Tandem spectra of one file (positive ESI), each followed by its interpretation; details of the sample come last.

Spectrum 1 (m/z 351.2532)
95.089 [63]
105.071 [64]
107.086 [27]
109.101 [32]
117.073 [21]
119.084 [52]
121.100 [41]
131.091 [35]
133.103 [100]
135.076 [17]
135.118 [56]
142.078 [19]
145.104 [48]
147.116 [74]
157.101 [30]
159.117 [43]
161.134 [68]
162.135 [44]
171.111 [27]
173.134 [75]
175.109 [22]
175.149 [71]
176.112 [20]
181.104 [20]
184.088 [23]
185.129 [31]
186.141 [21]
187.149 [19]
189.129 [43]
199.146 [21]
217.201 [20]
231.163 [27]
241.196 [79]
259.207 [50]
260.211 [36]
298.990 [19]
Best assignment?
Composition C21H35O4+; not identified further. Observed at 340 s.

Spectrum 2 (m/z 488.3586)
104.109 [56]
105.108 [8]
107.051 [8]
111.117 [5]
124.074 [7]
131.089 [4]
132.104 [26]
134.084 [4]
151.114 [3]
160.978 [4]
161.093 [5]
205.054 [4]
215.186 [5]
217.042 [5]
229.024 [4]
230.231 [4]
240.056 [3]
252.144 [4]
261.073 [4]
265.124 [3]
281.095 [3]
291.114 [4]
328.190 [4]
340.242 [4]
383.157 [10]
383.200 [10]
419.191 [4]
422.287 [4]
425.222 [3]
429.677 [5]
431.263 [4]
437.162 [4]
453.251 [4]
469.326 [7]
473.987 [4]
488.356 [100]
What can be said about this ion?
Ion formula probably C26H50NO7+. A better scan would help confirm this. Observed at 351 s.

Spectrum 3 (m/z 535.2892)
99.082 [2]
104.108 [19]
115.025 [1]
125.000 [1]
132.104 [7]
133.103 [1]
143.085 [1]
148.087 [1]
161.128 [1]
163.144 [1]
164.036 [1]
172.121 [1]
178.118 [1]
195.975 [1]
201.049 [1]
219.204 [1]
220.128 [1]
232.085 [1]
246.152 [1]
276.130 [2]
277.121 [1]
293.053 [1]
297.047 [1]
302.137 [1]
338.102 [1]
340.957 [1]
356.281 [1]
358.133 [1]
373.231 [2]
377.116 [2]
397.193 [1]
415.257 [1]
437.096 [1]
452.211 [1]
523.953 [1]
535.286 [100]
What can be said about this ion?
Small ions: 143.085 C11H11+, 104.108 C5H14NO+. Observed at 346 s.

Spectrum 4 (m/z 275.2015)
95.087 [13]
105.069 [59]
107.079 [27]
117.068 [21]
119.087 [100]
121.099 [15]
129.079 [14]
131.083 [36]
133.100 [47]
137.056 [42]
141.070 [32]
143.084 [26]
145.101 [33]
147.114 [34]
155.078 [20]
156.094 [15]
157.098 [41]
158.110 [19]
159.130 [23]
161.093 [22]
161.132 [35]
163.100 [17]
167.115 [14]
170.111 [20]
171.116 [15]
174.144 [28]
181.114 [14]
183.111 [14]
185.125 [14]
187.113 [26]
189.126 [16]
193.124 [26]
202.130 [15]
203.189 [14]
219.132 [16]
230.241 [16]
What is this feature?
Ion formula probably C18H27O2+. Much of the strong signal is not assigned to this ion. Observed at 336 s.

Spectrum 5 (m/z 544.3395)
97.033 [2]
99.080 [3]
104.093 [3]
104.111 [12]
107.089 [3]
116.063 [3]
125.002 [7]
130.065 [3]
135.063 [3]
163.013 [3]
166.064 [4]
184.074 [100] (C5H15NO4P+)
185.073 [5]
185.098 [2]
187.081 [3]
263.092 [2]
266.125 [2]
361.274 [3]
410.222 [3]
435.279 [2]
477.910 [3]
483.111 [3]
483.249 [2]
492.344 [2]
526.323 [4]
527.331 [3]
544.338 [14] (precursor)
Best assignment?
Likely the lipid LPC 20:4 (C28H50NO7P, [M+H]+). Observed at 350 s.

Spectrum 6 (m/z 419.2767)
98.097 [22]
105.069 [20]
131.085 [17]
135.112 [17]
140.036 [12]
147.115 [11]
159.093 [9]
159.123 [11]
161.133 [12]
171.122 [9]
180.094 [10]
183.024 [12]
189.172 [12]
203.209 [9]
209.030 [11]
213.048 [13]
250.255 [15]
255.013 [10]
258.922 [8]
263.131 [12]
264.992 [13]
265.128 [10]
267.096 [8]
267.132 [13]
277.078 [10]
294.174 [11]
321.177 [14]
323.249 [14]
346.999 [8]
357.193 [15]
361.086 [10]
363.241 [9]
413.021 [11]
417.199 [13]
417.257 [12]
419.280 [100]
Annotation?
Small ions: 161.133 C12H17+, 159.123 C6H15N4O+, 135.112 C5H15N2O2+, 98.097 C6H12N+. Observed at 341 s.

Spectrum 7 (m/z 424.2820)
97.089 [8]
98.100 [5]
98.982 [3]
118.091 [4]
121.099 [4]
135.048 [4]
157.028 [3]
159.120 [3]
172.951 [4]
182.054 [4]
184.076 [3]
189.119 [5]
197.132 [4]
217.093 [4]
221.052 [4]
225.132 [3]
243.108 [3]
243.134 [3]
249.186 [4]
252.108 [3]
252.229 [3]
252.270 [100] (C17H34N+)
253.279 [24]
270.286 [15]
271.284 [5]
305.214 [5] (C19H29O3+)
332.231 [4]
341.184 [3]
349.178 [5]
350.255 [4]
377.208 [4]
391.137 [4]
394.033 [3]
406.262 [4]
407.276 [5]
422.322 [5]
Identity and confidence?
Ion formula probably C20H43NO6P+. Observed at 349 s.

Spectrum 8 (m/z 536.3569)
104.106 [100] (C5H14NO+)
104.135 [8]
105.111 [7]
110.105 [7]
131.085 [4] (C10H11+)
132.103 [39] (C6H14NO2+)
133.970 [4]
143.086 [4]
147.064 [9]
157.106 [7]
178.113 [4]
184.072 [6]
184.086 [5]
200.120 [4]
206.983 [4]
229.126 [4]
231.177 [3]
245.088 [5]
250.938 [4]
252.135 [4]
253.136 [5]
349.284 [6]
359.146 [4]
385.237 [5]
424.264 [6]
425.196 [4]
433.660 [3]
441.297 [4]
454.310 [5]
456.108 [4]
475.281 [4]
482.119 [3]
518.255 [5]
519.373 [4]
533.398 [3]
536.364 [97] (precursor)
Identity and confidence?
[M+H]+ of C30H49NO7; a weak lead is LDGCC 20:5, CCC=CCC=CCC=CCC=CCC=CCCCC(=O)OCC(O)COC(OCC[N+](C)(C)C)C(=O)[O-] or something close to it. Observed at 345 s.
Structure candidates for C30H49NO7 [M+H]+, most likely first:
- LDGCC 20:5, CCC=CCC=CCC=CCC=CCC=CCCCC(=O)OCC(O)COC(OCC[N+](C)(C)C)C(=O)[O-], p=13%
- none of these, p=87%

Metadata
Sample origin: Oculina patagonica
MS platform: maXis
Study design: Oculina patagonica corals and the pathogens Vibrio mediterranei and Vibrio coralliilyticus were studied alone and together, in petri-dish cultures and in coral experiments at 20 and 28 °C. Corals were uninfected, infected, or exposed to vibrios enclosed in dialysis membranes. The aim was to see how Vibrio competition changes coral metabolomes.
Treatment: uninfected control
Setting: 20 °C
Method: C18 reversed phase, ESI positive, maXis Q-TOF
Material: coral tissue
Study: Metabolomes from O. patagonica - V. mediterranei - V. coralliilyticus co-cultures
